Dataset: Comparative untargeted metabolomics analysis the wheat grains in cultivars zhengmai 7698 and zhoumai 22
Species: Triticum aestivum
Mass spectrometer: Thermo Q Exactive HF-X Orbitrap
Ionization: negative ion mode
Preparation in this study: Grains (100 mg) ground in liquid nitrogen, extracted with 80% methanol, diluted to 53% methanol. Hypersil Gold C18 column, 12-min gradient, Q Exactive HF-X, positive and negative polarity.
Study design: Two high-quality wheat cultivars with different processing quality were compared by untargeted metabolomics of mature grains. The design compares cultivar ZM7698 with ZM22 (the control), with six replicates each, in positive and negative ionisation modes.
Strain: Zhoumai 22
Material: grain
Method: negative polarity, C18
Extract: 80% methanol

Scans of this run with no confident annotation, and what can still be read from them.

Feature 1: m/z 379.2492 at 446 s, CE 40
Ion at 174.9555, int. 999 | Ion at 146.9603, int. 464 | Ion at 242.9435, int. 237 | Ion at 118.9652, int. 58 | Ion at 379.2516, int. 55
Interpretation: Ion formula probably C22H35O5-. Some main peaks are unassigned, so the spectrum may be mixed. The spectrum may be mixed.

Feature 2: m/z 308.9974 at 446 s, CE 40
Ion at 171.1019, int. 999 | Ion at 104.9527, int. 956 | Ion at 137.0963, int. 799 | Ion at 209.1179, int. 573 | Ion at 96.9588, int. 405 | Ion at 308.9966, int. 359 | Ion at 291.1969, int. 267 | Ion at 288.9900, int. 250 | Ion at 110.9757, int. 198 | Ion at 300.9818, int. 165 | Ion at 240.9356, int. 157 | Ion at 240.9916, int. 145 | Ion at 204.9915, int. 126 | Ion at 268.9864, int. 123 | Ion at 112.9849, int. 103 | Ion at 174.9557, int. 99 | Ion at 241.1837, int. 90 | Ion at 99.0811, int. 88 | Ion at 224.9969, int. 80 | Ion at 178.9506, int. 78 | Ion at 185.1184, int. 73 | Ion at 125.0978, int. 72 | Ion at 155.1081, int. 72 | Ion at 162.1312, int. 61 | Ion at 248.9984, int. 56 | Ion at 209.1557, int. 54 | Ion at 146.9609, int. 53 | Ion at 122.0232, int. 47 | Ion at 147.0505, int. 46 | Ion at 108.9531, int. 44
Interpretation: Not annotated. The spectrum may be mixed.

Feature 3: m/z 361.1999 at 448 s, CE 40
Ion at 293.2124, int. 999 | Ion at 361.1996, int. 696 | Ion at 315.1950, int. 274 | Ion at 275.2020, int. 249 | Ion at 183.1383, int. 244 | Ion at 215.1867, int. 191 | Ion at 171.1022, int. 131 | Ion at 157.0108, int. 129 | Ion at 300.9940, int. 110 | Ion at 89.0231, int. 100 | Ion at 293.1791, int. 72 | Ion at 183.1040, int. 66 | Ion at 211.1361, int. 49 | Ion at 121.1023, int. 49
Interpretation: Ion formula C19H30NaO5-; adduct and structure open. This ion alone may not settle the call.

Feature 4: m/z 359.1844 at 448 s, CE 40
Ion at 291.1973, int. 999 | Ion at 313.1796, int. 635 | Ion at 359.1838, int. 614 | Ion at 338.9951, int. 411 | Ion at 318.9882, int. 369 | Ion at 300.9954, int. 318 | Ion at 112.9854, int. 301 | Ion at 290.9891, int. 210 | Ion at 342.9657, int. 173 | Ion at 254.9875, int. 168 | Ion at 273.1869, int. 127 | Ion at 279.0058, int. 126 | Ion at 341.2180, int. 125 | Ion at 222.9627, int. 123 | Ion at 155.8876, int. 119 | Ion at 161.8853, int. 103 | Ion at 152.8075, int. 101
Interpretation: Ion formula probably C19H28NaO5-. This ion alone may not settle the call. The spectrum may be mixed.

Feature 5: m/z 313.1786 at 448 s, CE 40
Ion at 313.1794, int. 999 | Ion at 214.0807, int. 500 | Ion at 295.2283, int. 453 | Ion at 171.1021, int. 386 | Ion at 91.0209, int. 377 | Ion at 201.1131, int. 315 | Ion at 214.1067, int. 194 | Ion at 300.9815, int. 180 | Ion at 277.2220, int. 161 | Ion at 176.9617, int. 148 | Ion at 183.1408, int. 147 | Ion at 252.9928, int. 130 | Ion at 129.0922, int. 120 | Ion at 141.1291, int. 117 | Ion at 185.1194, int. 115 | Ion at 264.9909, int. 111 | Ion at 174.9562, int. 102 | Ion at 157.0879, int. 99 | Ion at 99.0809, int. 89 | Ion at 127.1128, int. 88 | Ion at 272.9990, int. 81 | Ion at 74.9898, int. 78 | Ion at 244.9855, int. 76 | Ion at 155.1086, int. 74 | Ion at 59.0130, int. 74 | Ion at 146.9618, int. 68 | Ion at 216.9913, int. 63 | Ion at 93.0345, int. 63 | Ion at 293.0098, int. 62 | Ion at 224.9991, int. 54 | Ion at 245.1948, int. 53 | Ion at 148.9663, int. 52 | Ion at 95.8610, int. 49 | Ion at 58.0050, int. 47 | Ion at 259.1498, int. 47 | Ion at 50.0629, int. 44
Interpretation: Ion formula probably C18H26NaO3-. This ion alone may not settle the call. The spectrum may be mixed.

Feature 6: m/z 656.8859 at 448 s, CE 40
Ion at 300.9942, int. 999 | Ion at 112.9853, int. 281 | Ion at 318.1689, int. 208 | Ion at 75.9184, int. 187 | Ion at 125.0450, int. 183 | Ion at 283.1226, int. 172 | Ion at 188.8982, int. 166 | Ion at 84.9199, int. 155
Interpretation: Likely inorganic or metal-containing ion. This scan alone may not settle the call. (p = 0.78)

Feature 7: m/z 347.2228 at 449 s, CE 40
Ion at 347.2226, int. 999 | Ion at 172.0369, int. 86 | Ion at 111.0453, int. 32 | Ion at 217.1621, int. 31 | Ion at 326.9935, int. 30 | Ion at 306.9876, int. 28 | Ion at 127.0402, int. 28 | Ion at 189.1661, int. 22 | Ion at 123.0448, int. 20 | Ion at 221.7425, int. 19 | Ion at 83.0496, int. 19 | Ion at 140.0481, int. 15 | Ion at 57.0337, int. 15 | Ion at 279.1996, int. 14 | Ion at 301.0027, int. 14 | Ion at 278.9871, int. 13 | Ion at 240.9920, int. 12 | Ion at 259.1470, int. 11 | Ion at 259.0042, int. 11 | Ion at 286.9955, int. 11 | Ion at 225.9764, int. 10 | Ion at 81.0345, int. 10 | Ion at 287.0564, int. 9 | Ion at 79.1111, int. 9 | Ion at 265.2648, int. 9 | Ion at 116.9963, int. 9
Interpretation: Ion formula probably C21H31O4-. This scan alone may not settle the call.

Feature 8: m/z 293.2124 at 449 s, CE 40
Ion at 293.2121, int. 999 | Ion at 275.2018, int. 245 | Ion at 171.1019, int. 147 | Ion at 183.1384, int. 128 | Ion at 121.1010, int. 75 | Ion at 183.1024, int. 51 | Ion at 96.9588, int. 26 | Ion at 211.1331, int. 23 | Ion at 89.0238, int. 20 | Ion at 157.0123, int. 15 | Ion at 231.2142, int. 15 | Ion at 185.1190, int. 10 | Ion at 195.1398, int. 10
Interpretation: Ion formula C18H29O3-; adduct and structure open. Likely class: Fatty Acyls. (p = 1.00).
Peaks: 89.0238: C3H5O3-; 121.1010: C9H13-; 171.1019: C9H15O3-; 183.1024: C10H15O3-; 183.1384: C11H19O2-; 211.1331: C12H19O3- (C6H10 lost); 293.2121: precursor

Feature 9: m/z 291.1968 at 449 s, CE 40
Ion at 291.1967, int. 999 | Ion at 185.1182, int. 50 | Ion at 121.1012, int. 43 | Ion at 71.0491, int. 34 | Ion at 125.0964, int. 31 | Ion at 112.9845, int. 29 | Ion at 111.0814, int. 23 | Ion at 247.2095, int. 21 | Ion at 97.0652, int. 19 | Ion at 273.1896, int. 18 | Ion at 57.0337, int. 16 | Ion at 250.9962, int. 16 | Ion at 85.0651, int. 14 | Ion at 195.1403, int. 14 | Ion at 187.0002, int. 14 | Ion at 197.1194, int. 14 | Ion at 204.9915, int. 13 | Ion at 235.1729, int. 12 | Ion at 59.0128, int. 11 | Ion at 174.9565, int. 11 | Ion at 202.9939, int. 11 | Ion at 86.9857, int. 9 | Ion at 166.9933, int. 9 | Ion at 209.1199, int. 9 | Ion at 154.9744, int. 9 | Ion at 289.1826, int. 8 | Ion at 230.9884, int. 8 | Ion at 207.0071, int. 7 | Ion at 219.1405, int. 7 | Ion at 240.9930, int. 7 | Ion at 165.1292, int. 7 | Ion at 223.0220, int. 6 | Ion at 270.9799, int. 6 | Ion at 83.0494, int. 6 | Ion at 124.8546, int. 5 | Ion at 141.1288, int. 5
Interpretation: Not annotated.

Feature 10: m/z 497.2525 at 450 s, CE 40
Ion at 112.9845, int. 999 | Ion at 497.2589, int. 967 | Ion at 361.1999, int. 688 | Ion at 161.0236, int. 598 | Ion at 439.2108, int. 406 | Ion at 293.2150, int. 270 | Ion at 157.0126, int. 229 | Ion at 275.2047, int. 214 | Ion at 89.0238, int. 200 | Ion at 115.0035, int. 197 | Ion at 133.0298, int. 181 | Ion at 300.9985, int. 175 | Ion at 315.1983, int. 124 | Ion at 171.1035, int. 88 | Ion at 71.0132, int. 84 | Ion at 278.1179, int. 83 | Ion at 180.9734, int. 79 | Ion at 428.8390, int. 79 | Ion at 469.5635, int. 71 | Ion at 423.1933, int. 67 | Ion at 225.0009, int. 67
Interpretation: Unassigned. The spectrum may be mixed.

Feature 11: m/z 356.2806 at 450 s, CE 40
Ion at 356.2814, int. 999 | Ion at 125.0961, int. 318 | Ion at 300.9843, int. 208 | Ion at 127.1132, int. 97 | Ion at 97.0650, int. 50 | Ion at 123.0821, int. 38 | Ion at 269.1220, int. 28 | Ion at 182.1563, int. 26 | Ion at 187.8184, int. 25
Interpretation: No confident match or formula. The spectrum may be mixed.

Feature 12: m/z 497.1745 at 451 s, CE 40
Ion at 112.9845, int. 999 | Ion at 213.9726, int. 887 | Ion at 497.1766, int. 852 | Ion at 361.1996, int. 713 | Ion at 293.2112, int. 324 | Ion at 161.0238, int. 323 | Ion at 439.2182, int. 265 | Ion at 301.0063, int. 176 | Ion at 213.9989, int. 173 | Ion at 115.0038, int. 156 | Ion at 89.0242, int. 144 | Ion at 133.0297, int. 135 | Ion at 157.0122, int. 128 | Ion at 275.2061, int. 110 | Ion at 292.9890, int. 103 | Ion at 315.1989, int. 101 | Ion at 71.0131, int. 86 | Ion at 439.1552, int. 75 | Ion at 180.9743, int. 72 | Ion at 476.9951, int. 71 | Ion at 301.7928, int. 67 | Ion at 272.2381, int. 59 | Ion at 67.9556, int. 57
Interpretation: No confident match or formula.

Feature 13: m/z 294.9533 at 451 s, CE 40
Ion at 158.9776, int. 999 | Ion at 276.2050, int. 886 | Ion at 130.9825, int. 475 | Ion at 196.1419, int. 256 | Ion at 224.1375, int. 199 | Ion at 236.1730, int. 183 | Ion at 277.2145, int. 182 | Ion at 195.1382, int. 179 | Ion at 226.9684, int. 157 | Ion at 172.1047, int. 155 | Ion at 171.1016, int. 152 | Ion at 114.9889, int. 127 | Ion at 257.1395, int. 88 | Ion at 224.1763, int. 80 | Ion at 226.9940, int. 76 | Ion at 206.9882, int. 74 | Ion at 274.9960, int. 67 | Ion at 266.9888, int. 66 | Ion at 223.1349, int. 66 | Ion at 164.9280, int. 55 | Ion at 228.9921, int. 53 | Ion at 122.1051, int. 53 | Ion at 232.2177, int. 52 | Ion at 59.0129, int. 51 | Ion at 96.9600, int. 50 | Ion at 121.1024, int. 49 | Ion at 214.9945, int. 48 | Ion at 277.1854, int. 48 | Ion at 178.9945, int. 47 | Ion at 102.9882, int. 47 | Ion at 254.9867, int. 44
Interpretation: Likely inorganic or metal-containing ion. This scan alone may not settle the call. (p = 0.78) The spectrum may be mixed.

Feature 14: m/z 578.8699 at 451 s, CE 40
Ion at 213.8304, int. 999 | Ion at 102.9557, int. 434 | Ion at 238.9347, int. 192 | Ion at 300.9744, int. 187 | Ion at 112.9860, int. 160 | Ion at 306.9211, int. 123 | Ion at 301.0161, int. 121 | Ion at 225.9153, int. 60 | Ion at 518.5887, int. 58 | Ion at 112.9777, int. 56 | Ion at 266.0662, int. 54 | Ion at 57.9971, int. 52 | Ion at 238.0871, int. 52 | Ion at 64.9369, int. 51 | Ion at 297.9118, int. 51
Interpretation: Likely inorganic or metal-containing ion. (p = 0.65)

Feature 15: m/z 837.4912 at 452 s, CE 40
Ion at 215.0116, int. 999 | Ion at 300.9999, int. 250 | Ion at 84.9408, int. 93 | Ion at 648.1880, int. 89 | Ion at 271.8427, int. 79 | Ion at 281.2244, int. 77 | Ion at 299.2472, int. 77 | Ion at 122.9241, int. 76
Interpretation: Ion formula probably C43H75NaO12P-. This ion alone may not settle the call. (p = 0.53)

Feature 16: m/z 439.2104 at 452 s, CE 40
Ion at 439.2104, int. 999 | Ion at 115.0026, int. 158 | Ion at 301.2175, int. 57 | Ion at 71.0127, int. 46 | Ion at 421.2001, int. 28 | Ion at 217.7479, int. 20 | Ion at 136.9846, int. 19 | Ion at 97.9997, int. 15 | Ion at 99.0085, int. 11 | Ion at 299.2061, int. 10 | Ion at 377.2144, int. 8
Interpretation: Unknown.
